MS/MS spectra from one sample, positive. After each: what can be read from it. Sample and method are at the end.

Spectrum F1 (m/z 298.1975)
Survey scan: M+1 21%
strong (>30%): 85.027 [C4H5O2+] 239.126 [C13H19O4+ (loss of C3H9N)] 298.198 [C16H28NO4+ (precursor)] 60.080 [C3H10N+] 57.034 [C3H5O+] 67.054 [C5H7+]
medium (5-30%): 42.033 [C2H4N+] 55.053 [C4H7+] 43.017 [C2H3O+] 149.056 69.033 [C4H5O+] 179.066 137.095 [C9H13O+] 155.104 [C9H15O2+]
Annotation: Tentative composition C16H28NO4+. Class: Fatty Acyls. RT 490 s. CE 20.

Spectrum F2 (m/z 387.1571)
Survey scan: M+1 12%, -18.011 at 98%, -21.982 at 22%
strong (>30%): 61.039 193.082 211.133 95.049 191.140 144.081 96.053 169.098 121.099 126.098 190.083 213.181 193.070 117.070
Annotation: Unknown. RT 490 s. CE 20.

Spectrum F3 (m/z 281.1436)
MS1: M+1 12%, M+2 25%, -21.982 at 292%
strong (>30%): 55.053 [C4H7+] 151.045 59.047 [C3H7O+] 179.068 45.032 [C2H5O+] 81.070 [C6H9+] 203.070 141.051 [C5H10NaO3+] 178.062 128.060 61.038 89.057 175.119 [C9H16N2Na+] 209.082
Annotation: Ion C12H22N2NaO4+, likely [M+Na]+ of C12H22N2O4; structure open. Class: Carboxylic acids and derivatives. This ion alone may not settle the call. RT 489 s. CE 20.

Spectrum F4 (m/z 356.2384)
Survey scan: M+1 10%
strong (>30%): 356.239 [C19H34NO5+ (precursor)] 60.080 [C3H10N+] 45.033 [C2H5O+]
medium (5-30%): 85.025 55.053 [C4H7+] 153.126 [C10H17O+] 61.040 137.132 [C10H17+] 133.080 41.038 [C3H5+] 103.074 [C5H11O2+] 154.002 57.033 [C3H5O+] 281.174 [C16H25O4+ (loss of C3H9NO)]
Annotation: Tentative composition C19H34NO5+. This scan alone may not settle the call. RT 490 s. CE 20.

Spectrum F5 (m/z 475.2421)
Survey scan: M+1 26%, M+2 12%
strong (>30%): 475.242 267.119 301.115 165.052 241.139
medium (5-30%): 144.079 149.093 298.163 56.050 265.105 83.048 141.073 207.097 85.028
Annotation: Fragments with one fitting formula: 56.050 C3H6N+. Formula candidates: C25H35N2O7+ (91% of fragment height). RT 491 s. CE 20.

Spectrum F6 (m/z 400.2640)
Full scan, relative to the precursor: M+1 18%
strong (>30%): 400.265 [C21H38NO6+ (precursor)]
medium (5-30%): 43.018 [C2H3O+] 60.080 [C3H10N+] 223.059 161.130 [C12H17+] 43.054 [C3H7+] 45.033 [C2H5O+] 223.092 224.061 119.086 [C9H11+] 225.106 225.143 155.032 [C7H7O4+] 41.038 [C3H5+]
Annotation: Tentative composition C21H38NO6+. This scan alone may not settle the call. RT 490 s. CE 20.

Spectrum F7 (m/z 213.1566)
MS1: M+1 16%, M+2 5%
strong (>30%): 72.080 [C4H10N+] 55.053 [C4H7+]
medium (5-30%): 51.022 [C4H3+] 71.085 [C5H11+] 168.136 [C10H18NO+ (loss of CH3NO)] 86.094 [C5H12N+] 95.086 [C7H11+] 107.045 43.017 [C2H3O+] 44.012 [CH2NO+] 43.056 [C3H7+] 148.109 53.037 [C4H5+] 159.110
Annotation: Tentative composition C11H21N2O2+. This scan alone may not settle the call. RT 491 s. CE 20.
Ranked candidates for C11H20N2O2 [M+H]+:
- 0.12 3,6-diethoxy-2-propan-2-yl-2,5-dihydropyrazine, CCOC1=NC(C(C)C)C(OCC)=NC1
- 0.88 not listed

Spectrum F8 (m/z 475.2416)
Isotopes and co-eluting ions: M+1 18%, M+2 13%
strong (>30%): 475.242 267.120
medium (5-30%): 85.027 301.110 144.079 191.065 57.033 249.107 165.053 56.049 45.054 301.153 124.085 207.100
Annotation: Fragments with one fitting formula: 57.033 C3H5O+, 56.049 C3H6N+. RT 490 s. CE 20.

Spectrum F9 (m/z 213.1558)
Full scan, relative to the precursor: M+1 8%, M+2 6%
strong (>30%): 72.080 [C4H10N+] 55.054 [C4H7+]
medium (5-30%): 43.054 [C3H7+] 56.051 [C3H6N+] 138.110 153.052 44.021 130.086 [C6H12NO2+ (loss of C5H9N)] 187.050 53.046 128.062 172.123 53.037 [C4H5+] 84.048
Annotation: Tentative composition C11H21N2O2+. This scan alone may not settle the call. RT 492 s. CE 20.
Ranked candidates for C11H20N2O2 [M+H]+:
- 0.11 3,6-diethoxy-2-propan-2-yl-2,5-dihydropyrazine, CCOC1=NC(C(C)C)C(OCC)=NC1
- 0.89 not listed

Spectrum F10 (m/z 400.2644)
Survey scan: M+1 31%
strong (>30%): 400.265 [C21H38NO6+ (precursor)] 43.017 [C2H3O+]
medium (5-30%): 223.058 45.032 [C2H5O+] 197.150 [C12H21O2+] 125.070 60.080 [C3H10N+] 161.131 [C12H17+] 155.031 [C7H7O4+] 57.068 43.055 [C3H7+] 119.083 [C9H11+] 163.093 127.042
Annotation: Tentative composition C21H38NO6+. This scan alone may not settle the call. RT 490 s. CE 20.

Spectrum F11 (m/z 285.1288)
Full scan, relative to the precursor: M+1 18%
strong (>30%): 85.028 [C4H5O2+] 55.018 [C3H3O+] 57.033 [C3H5O+]
medium (5-30%): 55.055 [C4H7+] 207.099 [C12H15O3+ (loss of C2H6O3)] 60.080 125.095 [C8H13O+] 45.032 [C2H5O+] 159.115 [C12H15+] 69.033 [C4H5O+] 142.063 165.053 [C9H9O3+] 167.067 53.037 [C4H5+]
Annotation: Tentative composition C14H21O6+. This scan alone may not settle the call. RT 490 s. CE 20.

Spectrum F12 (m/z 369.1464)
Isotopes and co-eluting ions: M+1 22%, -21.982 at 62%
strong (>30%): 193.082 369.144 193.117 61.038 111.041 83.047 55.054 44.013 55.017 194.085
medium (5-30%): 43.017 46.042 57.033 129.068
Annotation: Mass differences fit C6H8O6 to 193.117. Fragments with one fitting formula: 57.033 C3H5O+, 55.054 C4H7+, 55.017 C3H3O+, 43.017 C2H3O+. RT 490 s. CE 20.

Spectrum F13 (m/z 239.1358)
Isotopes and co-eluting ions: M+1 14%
strong (>30%): 134.094 [C9H12N+] 43.017 [C2H3O+]
medium (5-30%): 45.034 [C2H5O+] 120.077 65.039 [C5H5+] 197.128 [C10H17N2O2+ (loss of C2H2O)] 56.049 [C3H6N+] 133.028 125.069 [C6H9N2O+] 57.070 [C4H9+] 136.113 [C9H14N+] 68.050 [C4H6N+] 53.038 [C4H5+] 55.052 [C4H7+]
Annotation: Ion C12H19N2O3+, likely [M+H]+ of C12H18N2O3; structure open. Class: Carboxylic acids and derivatives. This scan alone may not settle the call. RT 490 s. CE 20.
Ranked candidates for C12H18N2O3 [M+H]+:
- 0.10 CC(=O)NC(CCCCn1cccc1)C(=O)O (in silico)
- 0.05 CC(=O)c1cccn1CCCCC(N)C(=O)O (in silico)
- 0.85 not listed

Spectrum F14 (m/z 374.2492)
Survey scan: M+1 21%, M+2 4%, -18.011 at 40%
strong (>30%): 374.248 [C19H36NO6+ (precursor)]
medium (5-30%): 57.033 [C3H5O+] 55.053 [C4H7+] 197.025 60.080 [C3H10N+] 57.069 [C4H9+] 43.017 [C2H3O+] 297.167 [C16H25O5+ (loss of C3H11NO)] 135.113 121.100 [C9H13+] 43.053 [C3H7+] 153.126 [C10H17O+] 127.111 [C8H15O+] 197.184
Annotation: Tentative composition C19H36NO6+. This scan alone may not settle the call. RT 490 s. CE 20.

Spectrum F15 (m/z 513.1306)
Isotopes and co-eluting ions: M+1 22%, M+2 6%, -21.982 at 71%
strong (>30%): 337.101 [C18H18NaO5+] 513.128 [C24H26NaO11+ (precursor)] 338.106 191.067
medium (5-30%): 162.093 215.140 126.087 43.017 [C2H3O+] 193.155 100.108 208.072 246.118 285.143 [C16H22NaO3+] 73.026
Annotation: Tentative composition C24H26NaO11+. This ion alone may not settle the call. RT 492 s. CE 20.

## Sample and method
Source: Homo sapiens
Acquired on: Bruker TIMS tof MS
This injection: material: urine; extract: FASP filtrate; factor: Metabolite peak Area; sample source: Urine; chromatography: Reversed phase; Bruker Intensity Solo 1.8 C18-2 (2.1 × 100 mm 1.8 μm 90 Å)
Dataset: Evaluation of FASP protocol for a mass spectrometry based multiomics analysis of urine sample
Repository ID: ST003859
